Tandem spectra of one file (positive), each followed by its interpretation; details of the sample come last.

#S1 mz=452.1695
strong (>30%): 98.0968 [C6H12N+] 434.1596 [C25H24NO6+ loss of H2O]
medium (5-30%): 152.1069 [C9H14NO+] 313.0702 [C17H13O6+ loss of C8H13NO] 327.0858 [C18H15O6+ loss of C7H11NO] 365.1015 [C21H17O6+ loss of C4H9NO] 383.1121 [C21H19O7+ loss of C4H7N] 452.1706 [precursor]
Annotation?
Ion formula probably C25H26NO7+. Confidence 0.64. It comes off at 329 s.
Possible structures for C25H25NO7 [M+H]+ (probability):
COc1c2c(cc3oc4c(c(=O)c13)C(c1ccc(NO)cc1)C=CC4O)OC(C(C)(C)O)C2 0.17
something else 0.83

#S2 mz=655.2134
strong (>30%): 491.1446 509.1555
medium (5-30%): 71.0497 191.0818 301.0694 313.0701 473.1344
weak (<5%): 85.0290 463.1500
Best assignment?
Neutral losses: C6H10O4 to 509.1555. Low-mass fragments fit 71.0497 C4H7O+. Ranked ion formulas (unconfirmed): C32H35N2O13+, score 0.31. It comes off at 330 s.

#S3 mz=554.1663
strong (>30%): 228.0865 [C10H14NO5+] 554.1663 [precursor]
medium (5-30%): 154.0495 [C7H8NO3+] 210.0760 [C10H12NO4+] 327.0862 [C18H15O6+] 536.1562 [C28H26NO10+ loss of H2O]
Annotation?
Ion formula probably C28H28NO11+. Confidence 0.79. It comes off at 336 s.

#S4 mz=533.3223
strong (>30%): 404.2790 [C24H38NO4+ loss of C5H7NO3] 533.3216 [precursor]
medium (5-30%): 130.0498 [C5H8NO3+] 386.2683 [C24H36NO3+ loss of C5H9NO4] 515.3110 [C29H43N2O6+ loss of H2O] 516.2949 [C29H42NO7+ loss of NH3]
Identity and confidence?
Ion formula probably C29H45N2O7+. Confidence 0.68. It comes off at 344 s.

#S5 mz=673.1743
strong (>30%): 256.0727 [C15H12O4+•] 389.1049 [C14H22NaO11+] 673.1730 [precursor]
medium (5-30%): 301.0896 [C11H18NaO8+] 307.0570 [C16H12NaO5+]
weak (<5%): 245.0630 [C8H14NaO7+] 255.0644
What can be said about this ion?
Ion formula probably C30H34NaO16+. Confidence 0.81. It comes off at 344 s.

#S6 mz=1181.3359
strong (>30%): 313.0702 [C17H13O6+] 329.0648 [C17H13O7+] 409.0912 [C22H17O8+] 427.1022 [C22H19O9+] 835.1832
medium (5-30%): 301.0707 [C16H13O6+] 325.0695 [C18H13O6+] 337.0704 [C19H13O6+] 341.0642 [C18H13O7+] 343.0801 [C18H15O7+] 353.1021 [C20H17O6+] 363.0877 [C21H15O6+] 365.0630 365.1051 367.0803 [C20H15O7+] 381.0958 [C21H17O7+] 383.0748 [C20H15O8+] 391.0813 [C22H15O7+] 393.0962 [C22H17O7+] 411.1058 [C22H19O8+] 429.1178 [C22H21O9+] 445.1114 [C22H21O10+] 477.1191 [C26H21O9+] 529.1362 775.1650 801.1771 817.1740 871.2032 [C33H43O27+]
weak (<5%): 353.0637 410.0942 413.1264 495.1269 [C26H23O10+] 511.1259 [C26H23O11+] 525.1405 807.1937 [C43H35O16+] 853.1960 [C44H37O18+]
Which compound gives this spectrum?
Ion formula probably C56H61O28+. Confidence 0.82. It comes off at 345 s.

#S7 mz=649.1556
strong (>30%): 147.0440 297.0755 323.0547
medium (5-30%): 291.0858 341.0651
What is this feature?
Ranked ion formulas (unconfirmed): C33H29O14+, score 0.77. Top candidate: [M+H]+ of C33H28O14. Under C33H29O14+: fragments: 341.0651 C18H13O7+, 323.0547 C18H11O6+, 297.0755 C17H13O5+, 291.0858 C15H15O6+, 147.0440 C9H7O2+. It comes off at 346 s.

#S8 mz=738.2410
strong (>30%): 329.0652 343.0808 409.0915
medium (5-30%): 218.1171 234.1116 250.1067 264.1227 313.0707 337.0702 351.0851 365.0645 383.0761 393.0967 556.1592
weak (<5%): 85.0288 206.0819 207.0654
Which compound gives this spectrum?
Ranked ion formulas (unconfirmed): C37H40NO15+, score 0.27. It comes off at 350 s.

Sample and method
Species: Senna hebecarpa
MS platform: Orbitrap Fusion
Setting: botanical garden, adult live plants
Dataset: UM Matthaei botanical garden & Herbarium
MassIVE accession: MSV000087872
